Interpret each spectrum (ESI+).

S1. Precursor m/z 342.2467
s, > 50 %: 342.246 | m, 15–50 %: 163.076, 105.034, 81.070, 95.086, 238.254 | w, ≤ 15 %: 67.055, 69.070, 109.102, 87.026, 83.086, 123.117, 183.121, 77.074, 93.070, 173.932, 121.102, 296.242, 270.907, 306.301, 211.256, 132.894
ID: Precursor loses CH2O2 to 296.242. Tentative formulas, best first: C19H36NO2S+ (score 0.89, explains 82%). If right, neutral C19H35NO2S, [M+H]+. Assuming C19H36NO2S+: fragment formulas: 296.242 C18H34NS+, 238.254 C16H32N+, 183.121 C11H19S+, 163.076 C10H11O2+, 123.117 C9H15+, 121.102 C9H13+, 109.102 C8H13+, 105.034 C7H5O+, 95.086 C7H11+, 93.070 C7H9+, 87.026 C4H7S+, 83.086 C6H11+, 81.070 C6H9+, 69.070 C5H9+, 67.055 C5H7+. Eluted at 398 s.

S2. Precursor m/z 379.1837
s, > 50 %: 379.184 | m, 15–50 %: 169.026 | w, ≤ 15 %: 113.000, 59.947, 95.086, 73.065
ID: By mass alone: 95.086 C7H11+, 73.065 C4H9O+. Tentative formulas, best first: C17H28N2NaO6+ (score 0.13, explains 85%). Eluted at 373 s.

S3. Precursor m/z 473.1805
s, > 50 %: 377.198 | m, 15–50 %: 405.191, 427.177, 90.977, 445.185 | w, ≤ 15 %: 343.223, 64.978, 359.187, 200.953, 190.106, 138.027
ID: Precursor loses CO to 445.185, CH2O2 to 427.177. Eluted at 387 s.
